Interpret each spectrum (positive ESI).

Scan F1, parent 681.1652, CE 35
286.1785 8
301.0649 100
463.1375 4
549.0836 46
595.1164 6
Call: Ion formula probably C30H33O18+. Retention 49.2 min.
Possible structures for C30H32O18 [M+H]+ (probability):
  Chrysoeriol 7-O-(6''-malonyl-apiosyl-glucoside), COc1cc(-c2cc(=O)c3c(O)cc(OC4OC(COC(=O)CC(=O)O)C(O)C(O)C4OC4OCC(O)(CO)C4O)cc3o2)ccc1O (12%)
  other (88%)
Fragment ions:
  463.1375 C26H23O8+

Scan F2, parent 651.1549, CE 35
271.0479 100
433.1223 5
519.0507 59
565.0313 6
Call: Ion formula C29H31O17+; adduct and structure open. A better scan would help confirm this. Much of the strong signal is not assigned to this ion. Retention 50.0 min.

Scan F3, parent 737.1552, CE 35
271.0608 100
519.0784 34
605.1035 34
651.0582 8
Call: Ranked ion formulas (unconfirmed): C24H39N2O20P2+ (92% of fragment height). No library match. Retention 50.2 min.

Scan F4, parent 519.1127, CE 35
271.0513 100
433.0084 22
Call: Ion formula probably C24H23O13+. A better scan would help confirm this. Much of the strong signal is not assigned to this ion. Retention 50.3 min.

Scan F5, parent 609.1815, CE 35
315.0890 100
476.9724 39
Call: Ion formula C28H33O15+; adduct and structure open. Retention 50.3 min.

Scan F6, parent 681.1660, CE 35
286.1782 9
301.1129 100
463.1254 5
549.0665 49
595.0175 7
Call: Ranked ion formulas (unconfirmed): C30H33O18+ (75% of fragment height). The first would be C30H32O18 as [M+H]+. Under C30H33O18+: main product ions: 549.0665 C27H17O13+, 463.1254 C22H23O11+, 301.1129 C10H21O10+. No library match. Retention 50.3 min.

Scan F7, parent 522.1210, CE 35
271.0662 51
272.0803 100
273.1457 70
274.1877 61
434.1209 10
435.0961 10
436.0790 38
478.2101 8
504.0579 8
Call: Ranked ion formulas (unconfirmed): C19H28N3O10S2+ (85% of fragment height). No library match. Retention 50.5 min.

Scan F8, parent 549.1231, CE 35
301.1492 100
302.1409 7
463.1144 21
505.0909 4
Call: Ion formula probably C25H25O14+. A better scan would help confirm this. Retention 50.9 min.

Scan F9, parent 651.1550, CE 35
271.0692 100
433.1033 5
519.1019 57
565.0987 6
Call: Ion formula C29H31O17+; adduct and structure open. A better scan would help confirm this. Much of the strong signal is not assigned to this ion. Retention 51.1 min.

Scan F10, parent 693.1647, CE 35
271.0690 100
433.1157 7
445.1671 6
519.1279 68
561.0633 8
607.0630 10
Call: Ranked ion formulas (unconfirmed): C30H30N4NaO14+ (77% of fragment height). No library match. Retention 51.4 min.

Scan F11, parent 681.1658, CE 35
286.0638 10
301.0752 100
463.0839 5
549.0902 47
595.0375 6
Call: Ion formula probably C30H33O18+. Retention 51.4 min.

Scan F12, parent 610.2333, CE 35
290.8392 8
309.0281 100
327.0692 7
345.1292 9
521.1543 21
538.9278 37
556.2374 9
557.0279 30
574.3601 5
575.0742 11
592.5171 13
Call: Ion formula probably C25H40NO16+. A better scan would help confirm this. Retention 51.5 min.

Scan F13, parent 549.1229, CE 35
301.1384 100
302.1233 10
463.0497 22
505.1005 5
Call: Ion formula probably C25H25O14+. A better scan would help confirm this. Much of the strong signal is not assigned to this ion. Retention 51.5 min.

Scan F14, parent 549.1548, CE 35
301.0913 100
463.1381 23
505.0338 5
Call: Ranked ion formulas (unconfirmed): C19H30N2NaO15+ (82% of fragment height). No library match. The spectrum may be mixed. Retention 51.5 min.

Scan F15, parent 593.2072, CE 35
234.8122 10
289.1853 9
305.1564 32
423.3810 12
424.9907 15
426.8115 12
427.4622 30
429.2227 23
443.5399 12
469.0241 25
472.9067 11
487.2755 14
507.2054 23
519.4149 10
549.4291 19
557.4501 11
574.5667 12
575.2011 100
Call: Ion formula probably C25H37O16+. This ion alone may not settle the call. Much of the strong signal is not assigned to this ion. Retention 51.5 min.

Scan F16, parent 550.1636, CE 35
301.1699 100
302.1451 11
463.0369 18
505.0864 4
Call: Ranked ion formulas (unconfirmed): C28H28N3O7S+ (58% of fragment height). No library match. The spectrum may be mixed. Retention 51.6 min.

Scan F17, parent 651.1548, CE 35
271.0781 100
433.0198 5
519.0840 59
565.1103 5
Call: Ion formula C29H31O17+; adduct and structure open. A better scan would help confirm this. Much of the strong signal is not assigned to this ion. Retention 51.6 min.

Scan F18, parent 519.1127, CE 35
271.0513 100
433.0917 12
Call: Ion formula probably C24H23O13+. A better scan would help confirm this. Much of the strong signal is not assigned to this ion. Retention 51.9 min.

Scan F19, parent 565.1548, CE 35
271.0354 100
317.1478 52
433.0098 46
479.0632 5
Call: Ion formula C26H29O14+; adduct and structure open. A better scan would help confirm this. Much of the strong signal is not assigned to this ion. Retention 51.9 min.

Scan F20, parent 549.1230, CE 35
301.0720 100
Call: Ion formula probably C25H25O14+. Retention 52.0 min.
Possible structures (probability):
  Peonidin 3-(6''-malonyl-glucoside), COc1cc(-c2[o+]c3cc(O)cc(O)c3cc2OC2OC(COC(=O)CC(=O)O)C(O)C(O)C2O)ccc1O as [M]+ (12%)
  Chrysoeriol 7-O-(6''-malonyl-glucoside), COc1cc(-c2cc(=O)c3c(O)cc(OC4OC(COC(=O)CC(=O)O)C(O)C(O)C4O)cc3o2)ccc1O as [M+H]+ (5%)
  COc1c(OC2OC(COC(=O)CC(=O)O)C(O)C(O)C2O)cc2oc(-c3ccc(O)cc3)cc(=O)c2c1O as [M+H]+ (4%)
  COc1c(OC2OC(COC(=O)CC(=O)O)C(O)C(O)C2O)cc2occ(-c3ccc(O)cc3)c(=O)c2c1O as [M+H]+ (4%)
  other (75%)
Fragment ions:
  301.0720 C16H13O6+

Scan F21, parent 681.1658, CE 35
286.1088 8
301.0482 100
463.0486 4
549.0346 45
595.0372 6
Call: Ion formula probably C30H33O18+. A better scan would help confirm this. Retention 52.0 min.
Possible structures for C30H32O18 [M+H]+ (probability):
  Chrysoeriol 7-O-(6''-malonyl-apiosyl-glucoside), COc1cc(-c2cc(=O)c3c(O)cc(OC4OC(COC(=O)CC(=O)O)C(O)C(O)C4OC4OCC(O)(CO)C4O)cc3o2)ccc1O (10%)
  other (90%)

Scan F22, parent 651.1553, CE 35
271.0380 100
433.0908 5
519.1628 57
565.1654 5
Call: Ion formula C29H31O17+; adduct and structure open. A better scan would help confirm this. Retention 52.2 min.

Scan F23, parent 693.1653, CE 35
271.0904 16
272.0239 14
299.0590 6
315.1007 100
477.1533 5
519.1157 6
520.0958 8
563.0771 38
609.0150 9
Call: Ranked ion formulas (unconfirmed): C30H30N4NaO14+ (86% of fragment height). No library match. Retention 52.3 min.

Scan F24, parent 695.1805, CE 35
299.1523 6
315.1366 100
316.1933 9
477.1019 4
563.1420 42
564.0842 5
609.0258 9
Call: Ranked ion formulas (unconfirmed): C25H36N4O17P+ (90% of fragment height). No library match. Retention 52.4 min.

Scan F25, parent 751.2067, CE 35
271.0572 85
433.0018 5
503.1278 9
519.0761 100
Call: Ranked ion formulas (unconfirmed): C28H40N4O18P+ (89% of fragment height); C38H41O12P2+ (92% of fragment height). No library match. Retention 52.5 min.

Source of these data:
Listed for the study as a whole: Petroselinum crispum, blank sample
Instrument: LTQ-FT (Thermo Fisher Scientific)
This injection: organism: Petroselinum crispum; cultivar: Paramount; tissue: shoot; treatment: greenhouse grown, 15N labeled
Data set: LC-MS analysis of parsley
